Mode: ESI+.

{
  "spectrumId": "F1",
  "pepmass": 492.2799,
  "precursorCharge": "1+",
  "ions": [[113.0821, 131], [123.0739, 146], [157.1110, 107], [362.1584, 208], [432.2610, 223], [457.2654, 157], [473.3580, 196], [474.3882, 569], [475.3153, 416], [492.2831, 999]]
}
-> Ion formula C23H42NO10+; adduct and structure open. A better scan would help confirm this. Observed at 2.4 min.

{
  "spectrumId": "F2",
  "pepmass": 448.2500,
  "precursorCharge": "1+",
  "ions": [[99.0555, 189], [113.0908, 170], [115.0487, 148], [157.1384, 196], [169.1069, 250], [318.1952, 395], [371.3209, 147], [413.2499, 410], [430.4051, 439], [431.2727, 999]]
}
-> Low-mass fragments fit 99.0555 C4H7N2O+. Observed at 3.0 min.

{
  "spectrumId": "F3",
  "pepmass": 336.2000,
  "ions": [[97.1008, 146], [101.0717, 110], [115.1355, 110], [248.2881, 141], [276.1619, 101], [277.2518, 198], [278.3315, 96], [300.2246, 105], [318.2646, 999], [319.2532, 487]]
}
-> Precursor loses HCl to 300.2246. Low-mass fragments fit 97.1008 C7H13+. Observed at 3.0 min.

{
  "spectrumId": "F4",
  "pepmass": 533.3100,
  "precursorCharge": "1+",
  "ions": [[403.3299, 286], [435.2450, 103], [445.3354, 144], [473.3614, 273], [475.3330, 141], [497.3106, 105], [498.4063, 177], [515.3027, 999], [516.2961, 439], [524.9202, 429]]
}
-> Ion formula probably C30H45O8+. Observed at 3.5 min.

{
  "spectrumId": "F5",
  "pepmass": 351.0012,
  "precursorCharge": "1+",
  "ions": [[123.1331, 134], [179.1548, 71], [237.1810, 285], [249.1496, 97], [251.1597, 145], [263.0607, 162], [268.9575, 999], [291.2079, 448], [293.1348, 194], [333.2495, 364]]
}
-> Reads as salt cluster ion (C8H12O8Na5+). A better scan would help confirm this. Observed at 2.8 min.

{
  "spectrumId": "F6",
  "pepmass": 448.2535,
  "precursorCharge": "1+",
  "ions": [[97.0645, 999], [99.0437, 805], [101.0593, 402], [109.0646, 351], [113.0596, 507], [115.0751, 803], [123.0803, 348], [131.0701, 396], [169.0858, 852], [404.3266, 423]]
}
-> Ion formula probably C21H38NO9+. Observed at 2.5 min.
Peaks:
169.0858 C9H13O3+
131.0701 C6H11O3+
123.0803 C8H11O+
115.0751 C6H11O2+
113.0596 C6H9O2+
109.0646 C7H9O+
101.0593 C5H9O2+
99.0437 C5H7O2+
97.0645 C6H9O+

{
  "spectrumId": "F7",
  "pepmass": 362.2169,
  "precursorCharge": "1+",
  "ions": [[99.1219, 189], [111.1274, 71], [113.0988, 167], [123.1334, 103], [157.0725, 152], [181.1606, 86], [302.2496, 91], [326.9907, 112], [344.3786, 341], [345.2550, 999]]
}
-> Ion formula C17H32NO7+; adduct and structure open. A better scan would help confirm this. Some main peaks are unassigned, so the spectrum may be mixed. Observed at 2.9 min.

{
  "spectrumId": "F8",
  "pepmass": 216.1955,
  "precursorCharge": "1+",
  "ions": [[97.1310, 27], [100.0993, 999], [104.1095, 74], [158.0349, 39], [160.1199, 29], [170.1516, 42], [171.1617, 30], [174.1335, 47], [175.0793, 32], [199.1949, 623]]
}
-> Ion formula probably C12H26NO2+. Observed at 3.3 min.

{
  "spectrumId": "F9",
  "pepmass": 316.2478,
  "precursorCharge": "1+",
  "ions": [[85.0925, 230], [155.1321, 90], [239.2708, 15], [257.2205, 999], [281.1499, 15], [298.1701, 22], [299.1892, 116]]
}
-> Ion formula probably C17H34NO4+. A better scan would help confirm this. Some main peaks are unassigned, so the spectrum may be mixed. Observed at 3.4 min.

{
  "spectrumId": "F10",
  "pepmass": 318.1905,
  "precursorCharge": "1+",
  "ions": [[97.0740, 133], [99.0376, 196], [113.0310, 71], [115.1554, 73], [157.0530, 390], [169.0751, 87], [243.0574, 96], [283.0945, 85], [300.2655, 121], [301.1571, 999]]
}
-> Ion formula C15H28NO6+; adduct and structure open. A better scan would help confirm this. Some main peaks are unassigned, so the spectrum may be mixed. Observed at 2.4 min.

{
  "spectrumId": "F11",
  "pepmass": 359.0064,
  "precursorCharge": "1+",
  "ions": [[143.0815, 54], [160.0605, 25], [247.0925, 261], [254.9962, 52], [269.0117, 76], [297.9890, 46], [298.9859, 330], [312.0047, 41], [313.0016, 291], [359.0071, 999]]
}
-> Precursor loses CH2O2 to 313.0016, C2H4O2 to 298.9859. Low-mass fragments fit 143.0815 C6H11N2O2+. Observed at 2.1 min.

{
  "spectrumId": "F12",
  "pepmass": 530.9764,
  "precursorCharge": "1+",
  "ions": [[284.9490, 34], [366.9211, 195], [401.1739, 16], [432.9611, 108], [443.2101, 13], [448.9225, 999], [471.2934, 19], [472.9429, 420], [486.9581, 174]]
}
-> Likely inorganic or metal-containing ion. Observed at 2.7 min.

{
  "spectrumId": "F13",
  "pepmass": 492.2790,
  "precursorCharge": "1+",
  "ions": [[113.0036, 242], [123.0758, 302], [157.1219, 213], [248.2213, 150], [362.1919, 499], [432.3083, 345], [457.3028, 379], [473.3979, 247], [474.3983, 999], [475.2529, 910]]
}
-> Ion formula C23H42NO10+; adduct and structure open. A better scan would help confirm this. Observed at 3.0 min.

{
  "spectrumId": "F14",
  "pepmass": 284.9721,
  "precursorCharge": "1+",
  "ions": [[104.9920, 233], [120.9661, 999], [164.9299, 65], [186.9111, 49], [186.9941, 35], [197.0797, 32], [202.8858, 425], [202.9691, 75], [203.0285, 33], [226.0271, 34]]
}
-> Likely inorganic or metal-containing ion. Observed at 2.7 min.

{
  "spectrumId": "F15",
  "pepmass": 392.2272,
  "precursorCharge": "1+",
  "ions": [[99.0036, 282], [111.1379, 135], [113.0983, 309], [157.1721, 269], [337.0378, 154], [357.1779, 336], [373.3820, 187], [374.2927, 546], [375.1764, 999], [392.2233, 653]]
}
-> Unassigned. Observed at 3.2 min.

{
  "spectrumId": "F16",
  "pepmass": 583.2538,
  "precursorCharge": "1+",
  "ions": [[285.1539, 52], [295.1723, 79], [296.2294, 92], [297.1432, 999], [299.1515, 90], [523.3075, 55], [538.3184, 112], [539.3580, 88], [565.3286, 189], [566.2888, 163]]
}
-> Ion formula probably C33H35N4O6+. A better scan would help confirm this. Observed at 2.3 min.

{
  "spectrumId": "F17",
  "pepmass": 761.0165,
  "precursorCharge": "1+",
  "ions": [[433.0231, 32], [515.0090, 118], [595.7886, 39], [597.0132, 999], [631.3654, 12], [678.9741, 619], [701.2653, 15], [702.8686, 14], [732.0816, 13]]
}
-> Reads as salt cluster ion (C18H27O18Na10+). A better scan would help confirm this. Observed at 2.7 min.

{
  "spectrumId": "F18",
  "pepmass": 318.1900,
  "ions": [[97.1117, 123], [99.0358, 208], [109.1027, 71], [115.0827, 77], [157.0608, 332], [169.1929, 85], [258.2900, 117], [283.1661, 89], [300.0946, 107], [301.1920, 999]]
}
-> Ion formula C15H28NO6+; adduct and structure open. A better scan would help confirm this. Some main peaks are unassigned, so the spectrum may be mixed. Observed at 3.5 min.

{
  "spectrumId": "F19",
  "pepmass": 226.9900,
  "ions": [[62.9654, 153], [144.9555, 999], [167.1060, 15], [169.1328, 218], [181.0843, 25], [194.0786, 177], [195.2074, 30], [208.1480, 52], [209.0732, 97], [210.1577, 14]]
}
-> Likely inorganic or metal-containing ion. A better scan would help confirm this. Observed at 2.7 min.

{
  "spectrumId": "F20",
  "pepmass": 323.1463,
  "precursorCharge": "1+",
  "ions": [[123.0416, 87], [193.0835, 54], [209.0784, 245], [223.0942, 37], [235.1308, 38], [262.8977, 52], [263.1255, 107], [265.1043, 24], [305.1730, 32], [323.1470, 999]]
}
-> Ion C15H24NaO6+, likely [M+Na]+ of C15H24O6; structure open. Observed at 2.9 min.
Peaks:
323.1470 C15H24NaO6+ precursor
265.1043 C12H18NaO5+ loss of C3H6O
263.1255 C13H20NaO4+ loss of C2H4O2
235.1308 C12H20NaO3+ loss of C3H4O3
223.0942 C10H16NaO4+
209.0784 C9H14NaO4+
193.0835 C9H14NaO3+
123.0416 C5H8NaO2+

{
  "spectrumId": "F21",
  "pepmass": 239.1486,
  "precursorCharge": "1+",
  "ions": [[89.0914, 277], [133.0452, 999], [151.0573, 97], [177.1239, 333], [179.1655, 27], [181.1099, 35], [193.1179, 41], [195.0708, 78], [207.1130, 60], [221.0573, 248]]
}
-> Ion formula C10H23O6+; adduct and structure open. A better scan would help confirm this. Some main peaks are unassigned, so the spectrum may be mixed. Observed at 2.5 min.

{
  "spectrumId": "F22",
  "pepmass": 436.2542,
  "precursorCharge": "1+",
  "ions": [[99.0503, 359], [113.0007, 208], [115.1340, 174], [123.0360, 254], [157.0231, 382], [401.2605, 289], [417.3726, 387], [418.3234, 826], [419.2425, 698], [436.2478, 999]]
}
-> Ion formula probably C20H38NO9+. A better scan would help confirm this. Observed at 3.3 min.

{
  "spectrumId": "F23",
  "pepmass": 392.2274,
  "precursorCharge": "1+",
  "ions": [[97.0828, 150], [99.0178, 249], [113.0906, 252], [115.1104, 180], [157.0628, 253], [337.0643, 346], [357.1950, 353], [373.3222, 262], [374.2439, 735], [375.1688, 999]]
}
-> Ion formula probably C18H34NO8+. A better scan would help confirm this. Some main peaks are unassigned, so the spectrum may be mixed. Observed at 2.4 min.

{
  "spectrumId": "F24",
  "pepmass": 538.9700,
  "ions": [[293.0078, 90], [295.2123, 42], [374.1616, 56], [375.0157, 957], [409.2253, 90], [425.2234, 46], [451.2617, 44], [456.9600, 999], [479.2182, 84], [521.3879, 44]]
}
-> Likely inorganic or metal-containing ion. A better scan would help confirm this. Observed at 2.8 min.

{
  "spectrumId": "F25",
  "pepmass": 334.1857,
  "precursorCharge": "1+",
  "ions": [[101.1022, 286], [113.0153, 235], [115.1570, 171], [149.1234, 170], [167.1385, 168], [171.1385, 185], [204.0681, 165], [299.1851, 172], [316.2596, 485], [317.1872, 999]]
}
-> Ion formula C15H28NO7+; adduct and structure open. A better scan would help confirm this. Some main peaks are unassigned, so the spectrum may be mixed. Observed at 2.9 min.

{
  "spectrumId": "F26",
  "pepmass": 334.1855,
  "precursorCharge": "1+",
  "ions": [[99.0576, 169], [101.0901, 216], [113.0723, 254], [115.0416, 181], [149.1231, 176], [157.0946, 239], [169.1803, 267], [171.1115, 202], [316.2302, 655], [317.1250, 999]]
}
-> Ion formula C15H28NO7+; adduct and structure open. A better scan would help confirm this. Some main peaks are unassigned, so the spectrum may be mixed. Observed at 2.4 min.

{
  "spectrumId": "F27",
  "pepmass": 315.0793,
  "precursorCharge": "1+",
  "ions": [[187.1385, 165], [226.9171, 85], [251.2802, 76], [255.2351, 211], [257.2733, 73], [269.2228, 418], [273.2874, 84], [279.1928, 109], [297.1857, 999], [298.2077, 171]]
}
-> Ion formula C10H16N2NaO8+; adduct and structure open. This ion alone may not settle the call. Observed at 2.2 min.

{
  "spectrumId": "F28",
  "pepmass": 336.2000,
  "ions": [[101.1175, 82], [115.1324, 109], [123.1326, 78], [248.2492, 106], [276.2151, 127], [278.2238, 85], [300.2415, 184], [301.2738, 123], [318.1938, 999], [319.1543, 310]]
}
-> Ion formula probably C15H30NO7+. A better scan would help confirm this. Observed at 3.6 min.

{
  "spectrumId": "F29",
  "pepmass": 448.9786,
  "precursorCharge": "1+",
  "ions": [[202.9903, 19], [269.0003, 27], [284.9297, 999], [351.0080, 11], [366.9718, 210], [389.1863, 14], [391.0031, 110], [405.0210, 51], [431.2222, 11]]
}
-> Likely inorganic or metal-containing ion. A better scan would help confirm this. Observed at 2.7 min.

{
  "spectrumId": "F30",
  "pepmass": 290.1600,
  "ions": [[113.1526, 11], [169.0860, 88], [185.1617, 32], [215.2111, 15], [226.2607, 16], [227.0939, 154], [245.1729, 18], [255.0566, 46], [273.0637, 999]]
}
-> Ion formula C13H24NO6+; adduct and structure open. A better scan would help confirm this. Some main peaks are unassigned, so the spectrum may be mixed. Observed at 3.1 min.

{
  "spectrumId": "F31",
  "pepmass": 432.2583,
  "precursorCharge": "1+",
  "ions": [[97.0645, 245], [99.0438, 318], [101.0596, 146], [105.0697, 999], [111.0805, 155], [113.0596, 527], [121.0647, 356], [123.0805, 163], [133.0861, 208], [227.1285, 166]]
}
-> Tentative formulas, best first: C21H38NO8+ 0.85. The first would be C21H34O8 as [M+NH4]+. Assuming C21H38NO8+: peaks explained: 227.1285 C12H19O4+, 133.0861 C6H13O3+, 123.0805 C8H11O+, 121.0647 C8H9O+, 113.0596 C6H9O2+, 111.0805 C7H11O+, 105.0697 C8H9+, 101.0596 C5H9O2+, 99.0438 C5H7O2+, 97.0645 C6H9O+. Observed at 3.6 min.

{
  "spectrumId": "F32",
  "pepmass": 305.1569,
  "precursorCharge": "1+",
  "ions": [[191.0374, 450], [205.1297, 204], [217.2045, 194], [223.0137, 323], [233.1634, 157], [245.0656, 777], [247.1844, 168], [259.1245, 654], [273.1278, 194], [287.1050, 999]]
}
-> Ion formula C12H26NaO7+; adduct and structure open. This ion alone may not settle the call. Observed at 2.6 min.

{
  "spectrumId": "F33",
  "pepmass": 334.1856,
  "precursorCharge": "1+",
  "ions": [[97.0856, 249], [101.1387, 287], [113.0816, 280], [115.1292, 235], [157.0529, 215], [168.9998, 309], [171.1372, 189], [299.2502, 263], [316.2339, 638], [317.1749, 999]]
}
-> Ion formula C15H28NO7+; adduct and structure open. A better scan would help confirm this. Some main peaks are unassigned, so the spectrum may be mixed. Observed at 3.5 min.

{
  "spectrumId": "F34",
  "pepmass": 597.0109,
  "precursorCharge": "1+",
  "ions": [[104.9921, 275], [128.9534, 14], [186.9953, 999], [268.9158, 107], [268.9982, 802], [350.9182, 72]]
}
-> Reads as salt cluster ion (C14H21O14Na8+). Observed at 2.7 min.

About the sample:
Species: Homo sapiens
Instrument: LTQ Velos ETD
Method: LC-MS/MS lipidomics positive mode
Material: blood plasma
Clinical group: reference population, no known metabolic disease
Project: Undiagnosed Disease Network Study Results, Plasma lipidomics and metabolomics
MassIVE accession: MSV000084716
